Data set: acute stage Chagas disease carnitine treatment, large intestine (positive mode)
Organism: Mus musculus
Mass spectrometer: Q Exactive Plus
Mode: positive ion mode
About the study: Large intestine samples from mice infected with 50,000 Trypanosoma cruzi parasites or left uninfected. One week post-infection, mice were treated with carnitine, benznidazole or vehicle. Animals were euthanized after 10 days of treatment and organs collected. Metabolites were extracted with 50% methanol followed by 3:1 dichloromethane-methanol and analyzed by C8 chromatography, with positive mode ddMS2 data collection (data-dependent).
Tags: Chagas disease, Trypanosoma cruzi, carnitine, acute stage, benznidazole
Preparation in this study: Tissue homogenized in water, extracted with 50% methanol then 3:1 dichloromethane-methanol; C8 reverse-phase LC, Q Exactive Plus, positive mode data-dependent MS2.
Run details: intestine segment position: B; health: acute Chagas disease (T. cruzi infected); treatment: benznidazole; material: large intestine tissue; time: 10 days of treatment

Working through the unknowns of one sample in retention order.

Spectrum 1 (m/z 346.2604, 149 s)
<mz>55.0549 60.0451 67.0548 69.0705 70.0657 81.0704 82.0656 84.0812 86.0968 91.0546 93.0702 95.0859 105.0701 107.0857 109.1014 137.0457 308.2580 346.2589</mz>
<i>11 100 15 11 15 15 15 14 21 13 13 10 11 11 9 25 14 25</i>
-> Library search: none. Formula candidates: C18H36NO5+ (score 0.15, explains 89%). By mass alone: 109.1014 C8H13+, 107.0857 C8H11+, 105.0701 C8H9+, 95.0859 C7H11+, 93.0702 C7H9+, 91.0546 C7H7+, 86.0968 C5H12N+, 84.0812 C5H10N+, 82.0656 C5H8N+, 81.0704 C6H9+, 70.0657 C4H8N+, 69.0705 C5H9+, 67.0548 C5H7+, 60.0451 C2H6NO+, 55.0549 C4H7+.

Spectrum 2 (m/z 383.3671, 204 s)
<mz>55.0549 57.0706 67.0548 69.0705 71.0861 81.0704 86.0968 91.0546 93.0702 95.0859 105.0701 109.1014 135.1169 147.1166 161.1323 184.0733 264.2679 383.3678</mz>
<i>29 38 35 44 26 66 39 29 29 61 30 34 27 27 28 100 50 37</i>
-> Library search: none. No confident formula. By mass alone: 161.1323 C12H17+, 147.1166 C11H15+, 135.1169 C10H15+, 109.1014 C8H13+, 105.0701 C8H9+, 95.0859 C7H11+, 93.0702 C7H9+, 91.0546 C7H7+, 86.0968 C5H12N+, 81.0704 C6H9+, 71.0861 C5H11+, 69.0705 C5H9+, 67.0548 C5H7+, 57.0706 C4H9+, 55.0549 C4H7+.

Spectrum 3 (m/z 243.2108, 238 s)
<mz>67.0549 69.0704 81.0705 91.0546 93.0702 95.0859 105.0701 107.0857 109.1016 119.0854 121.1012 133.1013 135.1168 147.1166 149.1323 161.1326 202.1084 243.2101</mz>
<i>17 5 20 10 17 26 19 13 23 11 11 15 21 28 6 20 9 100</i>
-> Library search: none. No confident formula. By mass alone: 161.1326 C12H17+, 149.1323 C11H17+, 147.1166 C11H15+, 135.1168 C10H15+, 133.1013 C10H13+, 121.1012 C9H13+, 119.0854 C9H11+, 109.1016 C8H13+, 107.0857 C8H11+, 105.0701 C8H9+, 95.0859 C7H11+, 93.0702 C7H9+, 91.0546 C7H7+, 81.0705 C6H9+, 69.0704 C5H9+, 67.0549 C5H7+.

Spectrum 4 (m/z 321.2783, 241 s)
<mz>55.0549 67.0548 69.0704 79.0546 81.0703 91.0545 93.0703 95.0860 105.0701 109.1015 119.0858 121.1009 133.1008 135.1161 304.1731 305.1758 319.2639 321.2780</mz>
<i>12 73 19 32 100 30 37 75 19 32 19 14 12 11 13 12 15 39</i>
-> Tentatively the lipid FA 21:3 (C21H36O2, [M+H]+). (p = 0.57).
Annotated peaks: m/z 55.0549 C4H7+ | m/z 67.0548 C5H7+ | m/z 69.0704 C5H9+ | m/z 79.0546 C6H7+ | m/z 81.0703 C6H9+ | m/z 91.0545 C7H7+ | m/z 93.0703 C7H9+ | m/z 95.0860 C7H11+ | m/z 105.0701 C8H9+ | m/z 109.1015 C8H13+ | m/z 119.0858 C9H11+ | m/z 121.1009 C9H13+ | m/z 133.1008 C10H13+ (loss of C11H24O2) | m/z 321.2780 C21H37O2+ (precursor)

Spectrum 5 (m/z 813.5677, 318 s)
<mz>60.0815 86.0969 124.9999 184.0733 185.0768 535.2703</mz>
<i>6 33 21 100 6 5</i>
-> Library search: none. No confident formula. By mass alone: 86.0969 C5H12N+, 60.0815 C3H10N+.

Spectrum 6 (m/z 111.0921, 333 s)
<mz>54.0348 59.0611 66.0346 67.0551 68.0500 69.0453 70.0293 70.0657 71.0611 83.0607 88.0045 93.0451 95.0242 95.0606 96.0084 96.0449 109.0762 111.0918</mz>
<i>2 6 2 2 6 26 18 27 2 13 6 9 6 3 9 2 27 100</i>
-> Ion formula C6H11N2+; adduct and structure open. (p = 0.96).
Annotated peaks: m/z 54.0348 C3H4N+ (loss of C3H7N) | m/z 59.0611 C2H7N2+ (loss of C4H4) | m/z 66.0346 C4H4N+ (loss of C2H7N) | m/z 67.0551 C5H7+ (loss of CH4N2) | m/z 68.0500 C4H6N+ (loss of C2H5N) | m/z 69.0453 C3H5N2+ (loss of C3H6) | m/z 70.0657 C4H8N+ (loss of C2H3N) | m/z 71.0611 C3H7N2+ (loss of C3H4) | m/z 83.0607 C4H7N2+ (loss of C2H4) | m/z 95.0606 C5H7N2+ (loss of CH4) | m/z 111.0918 C6H11N2+ (precursor)

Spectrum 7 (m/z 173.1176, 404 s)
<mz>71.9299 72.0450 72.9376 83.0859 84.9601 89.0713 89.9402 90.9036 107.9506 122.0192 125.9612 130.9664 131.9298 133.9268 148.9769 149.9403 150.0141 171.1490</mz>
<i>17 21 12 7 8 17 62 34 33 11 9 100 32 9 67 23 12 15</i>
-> Best ion formula, uncertain: C9H17O3+. This spectrum alone may not be enough to confirm it. Some main peaks are unassigned, so the spectrum may be mixed.
